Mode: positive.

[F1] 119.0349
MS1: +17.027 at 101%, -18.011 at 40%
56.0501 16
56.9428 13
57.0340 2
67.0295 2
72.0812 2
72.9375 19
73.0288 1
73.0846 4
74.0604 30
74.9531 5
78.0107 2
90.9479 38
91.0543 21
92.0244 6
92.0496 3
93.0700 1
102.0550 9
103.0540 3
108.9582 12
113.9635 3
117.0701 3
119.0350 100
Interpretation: Best ion formula, uncertain: C5H3N4+. This spectrum alone may not be enough to confirm it. Some main peaks are unassigned, so the spectrum may be mixed. Retention time: 172 s. Collision energy 30.

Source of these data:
Organism or sample type: Homo sapiens
Sample: method: positive mode, HSS T3 reversed phase; treatment: nicotinamide 10 mM for 6 h, then pyruvate deprivation; strain: RKO; material: colorectal cancer cells; time: 72 h pyruvate deprivation; chromatography: Reversed phase; ACQUITY UPLC HSS T3 (100 x 2.1mm,1.8um)
Data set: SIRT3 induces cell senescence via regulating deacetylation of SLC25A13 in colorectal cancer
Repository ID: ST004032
